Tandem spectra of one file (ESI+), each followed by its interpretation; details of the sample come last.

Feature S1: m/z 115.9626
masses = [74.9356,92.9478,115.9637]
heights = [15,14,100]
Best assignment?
Reads as inorganic or metal-containing ion. This scan alone may not settle the call. Confidence 0.77. Retention 11.1 min.

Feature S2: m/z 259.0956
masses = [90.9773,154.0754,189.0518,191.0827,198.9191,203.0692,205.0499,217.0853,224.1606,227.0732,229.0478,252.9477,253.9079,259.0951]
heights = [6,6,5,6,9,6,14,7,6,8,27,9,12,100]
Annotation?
Tentative composition C15H15O4+. Retention 11.1 min.

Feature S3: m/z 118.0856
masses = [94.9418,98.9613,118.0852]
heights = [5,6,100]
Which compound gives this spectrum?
Composition C5H12NO2+; not identified further. This scan alone may not settle the call. Retention 11.2 min.

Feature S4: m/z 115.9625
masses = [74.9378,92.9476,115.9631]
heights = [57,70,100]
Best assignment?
Reads as inorganic or metal-containing ion. This scan alone may not settle the call. Confidence 0.60. Retention 11.2 min.

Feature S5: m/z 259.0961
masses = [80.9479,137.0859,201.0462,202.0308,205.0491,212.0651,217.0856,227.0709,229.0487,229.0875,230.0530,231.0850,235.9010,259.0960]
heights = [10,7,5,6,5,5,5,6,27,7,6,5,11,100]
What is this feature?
Tentative composition C15H15O4+. Retention 11.2 min.

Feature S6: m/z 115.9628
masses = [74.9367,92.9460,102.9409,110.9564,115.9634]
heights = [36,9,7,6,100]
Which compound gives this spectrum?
Reads as inorganic or metal-containing ion. This scan alone may not settle the call. Confidence 0.74. Retention 11.3 min.

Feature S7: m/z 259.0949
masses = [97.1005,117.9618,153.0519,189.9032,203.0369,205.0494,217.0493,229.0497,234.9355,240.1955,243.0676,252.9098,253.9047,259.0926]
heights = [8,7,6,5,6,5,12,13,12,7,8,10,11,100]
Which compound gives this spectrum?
Composition C15H15O4+; not identified further. This scan alone may not settle the call. Retention 11.3 min.

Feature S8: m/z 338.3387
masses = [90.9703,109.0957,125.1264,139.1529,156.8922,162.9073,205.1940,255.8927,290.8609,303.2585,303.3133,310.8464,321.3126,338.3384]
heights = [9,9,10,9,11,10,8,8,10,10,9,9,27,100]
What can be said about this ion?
Composition C22H44NO+; not identified further. This scan alone may not settle the call. Retention 11.3 min.

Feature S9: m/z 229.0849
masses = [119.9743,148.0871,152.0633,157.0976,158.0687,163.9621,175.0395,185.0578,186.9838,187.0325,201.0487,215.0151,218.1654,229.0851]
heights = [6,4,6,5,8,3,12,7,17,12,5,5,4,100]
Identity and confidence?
Composition C14H13O3+; not identified further. This scan alone may not settle the call. Retention 11.3 min.

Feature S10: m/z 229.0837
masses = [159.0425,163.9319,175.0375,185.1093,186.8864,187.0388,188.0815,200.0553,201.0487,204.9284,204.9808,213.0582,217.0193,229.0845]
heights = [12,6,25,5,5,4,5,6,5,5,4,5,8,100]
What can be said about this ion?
Composition C14H13O3+; not identified further. This scan alone may not settle the call. Retention 11.4 min.

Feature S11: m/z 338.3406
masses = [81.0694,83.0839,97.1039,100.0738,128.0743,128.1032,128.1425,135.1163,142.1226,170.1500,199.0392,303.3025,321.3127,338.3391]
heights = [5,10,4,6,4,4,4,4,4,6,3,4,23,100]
annotation = ["C6H9+","C6H11+","","C5H10NO+","","","C8H18N+","C10H15+","C8H16NO+","","","C22H39+ loss of H2O + NH3","C22H41O+ loss of NH3","C22H44NO+ precursor"]
Identity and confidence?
A weak lead: FA 22:1 amide, C22H43NO, [M+H]+. Confidence 0.55. Retention 11.4 min.

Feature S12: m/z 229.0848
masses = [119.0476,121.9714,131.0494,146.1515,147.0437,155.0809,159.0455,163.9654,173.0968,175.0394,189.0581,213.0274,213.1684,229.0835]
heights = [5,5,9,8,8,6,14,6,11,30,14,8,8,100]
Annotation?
Tentative composition C14H13O3+. Retention 11.4 min.

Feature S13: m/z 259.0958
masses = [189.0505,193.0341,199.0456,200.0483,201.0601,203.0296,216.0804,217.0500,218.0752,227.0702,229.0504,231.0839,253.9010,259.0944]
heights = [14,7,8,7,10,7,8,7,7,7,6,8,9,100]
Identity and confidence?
Composition C15H15O4+; not identified further. This scan alone may not settle the call. Retention 11.4 min.

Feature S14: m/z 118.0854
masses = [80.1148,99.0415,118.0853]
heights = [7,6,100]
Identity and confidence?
Tentative composition C5H12NO2+. This scan alone may not settle the call. Retention 11.5 min.

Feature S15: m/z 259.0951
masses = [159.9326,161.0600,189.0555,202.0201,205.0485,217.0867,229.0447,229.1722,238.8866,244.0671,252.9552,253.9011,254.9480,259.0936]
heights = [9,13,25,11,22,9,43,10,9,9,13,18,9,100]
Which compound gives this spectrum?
Composition C15H15O4+; not identified further. This scan alone may not settle the call. Retention 11.7 min.

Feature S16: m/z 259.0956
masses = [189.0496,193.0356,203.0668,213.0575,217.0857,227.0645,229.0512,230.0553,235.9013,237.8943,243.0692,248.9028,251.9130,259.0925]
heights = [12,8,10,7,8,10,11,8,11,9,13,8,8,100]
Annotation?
Tentative composition C15H15O4+. Retention 11.7 min.

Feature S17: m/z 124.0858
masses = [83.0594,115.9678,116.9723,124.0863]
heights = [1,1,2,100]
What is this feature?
Tentative composition C6H10N3+. Retention 11.8 min.

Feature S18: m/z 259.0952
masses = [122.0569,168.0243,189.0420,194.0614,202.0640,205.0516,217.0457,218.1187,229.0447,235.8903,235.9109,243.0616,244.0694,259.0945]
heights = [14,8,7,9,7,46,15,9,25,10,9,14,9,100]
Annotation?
Likely formula C15H14O4 ([M+H]+, ion C15H15O4+). Retention 11.8 min.

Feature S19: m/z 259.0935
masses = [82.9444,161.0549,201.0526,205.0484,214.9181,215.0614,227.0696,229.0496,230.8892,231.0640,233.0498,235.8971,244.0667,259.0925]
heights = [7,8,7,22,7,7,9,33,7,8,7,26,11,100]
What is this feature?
Tentative composition C13H16NaO4+. Retention 11.8 min.

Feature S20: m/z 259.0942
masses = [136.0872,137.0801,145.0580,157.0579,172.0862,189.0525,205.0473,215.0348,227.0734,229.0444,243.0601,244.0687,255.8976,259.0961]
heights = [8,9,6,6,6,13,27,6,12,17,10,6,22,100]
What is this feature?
Composition C15H15O4+; not identified further. This scan alone may not settle the call. Retention 11.8 min.

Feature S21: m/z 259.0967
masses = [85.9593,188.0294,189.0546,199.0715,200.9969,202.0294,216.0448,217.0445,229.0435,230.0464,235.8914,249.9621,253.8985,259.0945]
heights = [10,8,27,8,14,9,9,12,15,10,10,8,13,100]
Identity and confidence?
Tentative composition C15H15O4+. Retention 11.8 min.

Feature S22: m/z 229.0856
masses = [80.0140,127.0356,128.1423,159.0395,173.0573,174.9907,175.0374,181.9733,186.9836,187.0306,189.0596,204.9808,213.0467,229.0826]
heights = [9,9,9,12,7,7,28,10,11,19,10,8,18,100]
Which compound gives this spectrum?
Tentative composition C14H13O3+. Retention 11.9 min.

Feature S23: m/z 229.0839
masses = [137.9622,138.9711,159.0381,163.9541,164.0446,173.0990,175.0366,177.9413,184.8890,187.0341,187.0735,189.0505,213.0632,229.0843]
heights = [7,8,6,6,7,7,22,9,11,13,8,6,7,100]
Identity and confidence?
Composition C14H13O3+; not identified further. This scan alone may not settle the call. Retention 11.9 min.

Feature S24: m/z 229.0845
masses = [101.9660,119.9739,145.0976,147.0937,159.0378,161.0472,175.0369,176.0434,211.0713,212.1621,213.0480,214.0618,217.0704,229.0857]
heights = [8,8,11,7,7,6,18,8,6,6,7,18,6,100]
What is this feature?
Tentative composition C14H13O3+. Retention 11.9 min.

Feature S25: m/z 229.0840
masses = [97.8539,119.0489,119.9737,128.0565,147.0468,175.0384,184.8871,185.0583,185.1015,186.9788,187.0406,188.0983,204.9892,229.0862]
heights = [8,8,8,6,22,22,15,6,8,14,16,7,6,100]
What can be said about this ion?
Composition C14H13O3+; not identified further. This scan alone may not settle the call. Retention 12.0 min.

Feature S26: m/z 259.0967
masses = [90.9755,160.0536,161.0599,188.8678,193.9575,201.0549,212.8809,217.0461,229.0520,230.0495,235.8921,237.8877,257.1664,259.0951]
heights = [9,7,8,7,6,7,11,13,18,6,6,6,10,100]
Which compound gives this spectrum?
Tentative composition C15H15O4+. Retention 12.1 min.

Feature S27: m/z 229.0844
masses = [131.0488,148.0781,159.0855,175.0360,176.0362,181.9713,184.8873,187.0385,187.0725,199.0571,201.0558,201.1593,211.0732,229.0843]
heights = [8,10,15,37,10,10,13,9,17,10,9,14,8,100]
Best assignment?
Likely formula C14H12O3 ([M+H]+, ion C14H13O3+). Retention 12.1 min.

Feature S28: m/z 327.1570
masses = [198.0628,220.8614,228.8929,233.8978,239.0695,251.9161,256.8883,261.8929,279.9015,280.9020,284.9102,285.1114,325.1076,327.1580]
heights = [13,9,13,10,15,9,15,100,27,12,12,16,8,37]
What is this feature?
Tentative composition C20H23O4+. This scan alone may not settle the call. Some main peaks are unassigned, so the spectrum may be mixed. Retention 12.1 min.

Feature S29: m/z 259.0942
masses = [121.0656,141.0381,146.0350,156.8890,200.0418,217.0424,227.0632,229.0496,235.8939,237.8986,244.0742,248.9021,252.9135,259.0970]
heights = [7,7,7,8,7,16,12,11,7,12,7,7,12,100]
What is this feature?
Composition C15H15O4+; not identified further. This scan alone may not settle the call. Retention 12.2 min.

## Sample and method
Sample origin: Citrus sinensis
Instrument: maXis 4G
Preparation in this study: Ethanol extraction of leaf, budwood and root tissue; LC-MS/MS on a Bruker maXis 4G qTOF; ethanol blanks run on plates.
This injection: extract: ethanol; setting: orchard grove; genotype: rootstock Swingle; strain: Valencia scion; material: Budwood; disease rating: 3
Project: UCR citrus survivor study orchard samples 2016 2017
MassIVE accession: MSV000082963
